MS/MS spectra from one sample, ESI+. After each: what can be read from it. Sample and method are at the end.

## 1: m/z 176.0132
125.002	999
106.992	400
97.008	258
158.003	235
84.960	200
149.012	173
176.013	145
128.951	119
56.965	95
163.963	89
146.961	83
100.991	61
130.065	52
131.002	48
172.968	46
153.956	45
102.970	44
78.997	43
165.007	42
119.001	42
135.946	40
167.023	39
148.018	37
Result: Reads as calcium adduct ion (CaC6H6N3O+). (p = 0.83). Retention time: 11 s.

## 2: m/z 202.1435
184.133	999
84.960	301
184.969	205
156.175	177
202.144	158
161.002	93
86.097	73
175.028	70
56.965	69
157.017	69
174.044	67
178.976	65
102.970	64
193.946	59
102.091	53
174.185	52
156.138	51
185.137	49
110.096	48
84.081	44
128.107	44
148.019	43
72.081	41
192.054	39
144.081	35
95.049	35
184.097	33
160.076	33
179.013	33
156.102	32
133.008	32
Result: Best ion formula, uncertain: C10H20NO3+. (p = 0.88). Retention time: 12 s.
Assigned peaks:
- 72.081: C4H10N+
- 84.081: C5H10N+
- 86.097: C5H12N+
- 102.091: C5H12NO+
- 110.096: C7H12N+
- 128.107: C7H14NO+
- 156.138: C9H18NO+
- 184.133: C10H18NO2+
- 202.144: C10H20NO3+ (precursor)

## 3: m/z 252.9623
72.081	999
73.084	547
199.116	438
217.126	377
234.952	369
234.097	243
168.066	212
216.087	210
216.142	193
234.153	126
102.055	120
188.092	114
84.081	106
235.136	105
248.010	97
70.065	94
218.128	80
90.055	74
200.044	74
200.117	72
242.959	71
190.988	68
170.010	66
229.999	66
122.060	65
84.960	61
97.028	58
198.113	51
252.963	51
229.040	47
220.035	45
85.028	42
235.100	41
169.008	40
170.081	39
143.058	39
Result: Likely inorganic or metal-containing ion. A better scan would help confirm this. (p = 0.78). Retention time: 14 s.

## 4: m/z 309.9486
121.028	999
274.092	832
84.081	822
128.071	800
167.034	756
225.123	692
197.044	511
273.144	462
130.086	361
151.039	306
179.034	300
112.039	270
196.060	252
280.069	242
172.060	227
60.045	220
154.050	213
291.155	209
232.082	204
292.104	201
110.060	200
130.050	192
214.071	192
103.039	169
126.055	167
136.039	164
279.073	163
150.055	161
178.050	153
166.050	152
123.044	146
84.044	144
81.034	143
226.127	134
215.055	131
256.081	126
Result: Likely inorganic or metal-containing ion. A better scan would help confirm this. (p = 0.78). Retention time: 14 s.

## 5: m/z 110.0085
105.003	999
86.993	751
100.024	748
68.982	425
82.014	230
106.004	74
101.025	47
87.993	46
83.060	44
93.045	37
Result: Reads as magnesium adduct ion (MgC3H4NO2+). (p = 0.96). Retention time: 15 s.

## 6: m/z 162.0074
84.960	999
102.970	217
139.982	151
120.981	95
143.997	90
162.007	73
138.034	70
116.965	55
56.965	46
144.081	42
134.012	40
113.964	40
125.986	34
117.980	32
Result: Likely metal adduct ion. (p = 0.64). Retention time: 13 s.

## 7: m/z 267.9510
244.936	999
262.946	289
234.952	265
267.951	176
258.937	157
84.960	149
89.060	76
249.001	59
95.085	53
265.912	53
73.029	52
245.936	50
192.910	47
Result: Likely inorganic or metal-containing ion. (p = 0.80). Retention time: 12 s.

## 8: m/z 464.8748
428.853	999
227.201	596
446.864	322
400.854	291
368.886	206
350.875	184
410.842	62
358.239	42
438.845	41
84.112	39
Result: Likely inorganic or metal-containing ion. (p = 0.80). Retention time: 12 s.

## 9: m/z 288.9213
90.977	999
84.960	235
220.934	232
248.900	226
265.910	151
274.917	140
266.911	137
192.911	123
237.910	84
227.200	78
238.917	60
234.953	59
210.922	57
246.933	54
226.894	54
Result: Likely inorganic or metal-containing ion. (p = 0.80). Retention time: 11 s.

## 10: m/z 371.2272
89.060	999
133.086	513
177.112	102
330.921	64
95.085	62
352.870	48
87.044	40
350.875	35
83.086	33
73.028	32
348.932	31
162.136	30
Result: Likely Octaethylene glycol, OCCOCCOCCOCCOCCOCCOCCOCCO (C16H34O9, [M+H]+). Class: Organooxygen compounds. (p = 0.89). Retention time: 13 s.
Chance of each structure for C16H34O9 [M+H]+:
- Octaethylene glycol, OCCOCCOCCOCCOCCOCCOCCOCCO, p=0.89
- something else, p=0.11
Assigned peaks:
- 87.044: C4H7O2+
- 89.060: C4H9O2+ (piece *CCOCCO)
- 95.085: C7H11+
- 177.112: C8H17O4+ (piece *CCOCCOCCOCCO)

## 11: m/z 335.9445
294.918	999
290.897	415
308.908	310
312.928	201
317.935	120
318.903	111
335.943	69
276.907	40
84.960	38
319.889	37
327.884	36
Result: Likely inorganic or metal-containing ion. (p = 0.80). Retention time: 13 s.

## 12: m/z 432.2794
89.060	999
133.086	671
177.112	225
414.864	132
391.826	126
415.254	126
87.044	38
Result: Likely Nonaethylene glycol, OCCOCCOCCOCCOCCOCCOCCOCCOCCO (C18H38O10, [M+NH4]+). Class: Organooxygen compounds. (p = 0.87). Retention time: 12 s.
Chance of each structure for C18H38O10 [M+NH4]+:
- Nonaethylene glycol, OCCOCCOCCOCCOCCOCCOCCOCCOCCO, p=0.87
- something else, p=0.13
Assigned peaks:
- 89.060: C4H9O2+ (piece *CCOCCO)
- 177.112: C8H17O4+ (piece *CCOCCOCCOCCO)
- 415.254: C18H39O10+

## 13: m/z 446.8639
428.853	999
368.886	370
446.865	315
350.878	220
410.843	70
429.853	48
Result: Likely inorganic or metal-containing ion. (p = 0.80). Retention time: 12 s.

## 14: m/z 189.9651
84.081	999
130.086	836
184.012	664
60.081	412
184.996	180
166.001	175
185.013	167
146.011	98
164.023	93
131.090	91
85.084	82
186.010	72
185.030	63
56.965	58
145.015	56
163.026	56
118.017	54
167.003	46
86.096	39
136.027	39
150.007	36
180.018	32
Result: No confident match or formula. Retention time: 15 s.

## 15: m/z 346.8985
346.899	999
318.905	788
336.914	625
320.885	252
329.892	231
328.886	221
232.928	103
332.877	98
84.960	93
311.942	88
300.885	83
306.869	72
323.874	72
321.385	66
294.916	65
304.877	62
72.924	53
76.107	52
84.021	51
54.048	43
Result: Likely inorganic or metal-containing ion. (p = 0.80). Retention time: 14 s.

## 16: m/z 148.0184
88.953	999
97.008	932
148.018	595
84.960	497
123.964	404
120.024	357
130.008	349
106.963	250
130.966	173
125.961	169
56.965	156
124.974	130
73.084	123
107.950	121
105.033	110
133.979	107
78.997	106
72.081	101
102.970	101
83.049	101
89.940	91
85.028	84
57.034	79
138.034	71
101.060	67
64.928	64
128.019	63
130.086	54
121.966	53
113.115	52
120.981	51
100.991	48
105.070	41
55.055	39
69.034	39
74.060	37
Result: Precursor loses H2O to 130.008, CO to 120.024. Fragments with one fitting formula: 85.028 C4H5O2+, 83.049 C5H7O+, 57.034 C3H5O+. Retention time: 11 s.

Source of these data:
Species: Homo sapiens
Instrument: Q Exactive
Study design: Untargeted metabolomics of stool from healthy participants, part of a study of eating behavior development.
Extract: ethanol-water (9:1)
Material: stool
Clinical group: healthy
Method: C18 RP-UHPLC, Q Exactive, positive mode
Dataset: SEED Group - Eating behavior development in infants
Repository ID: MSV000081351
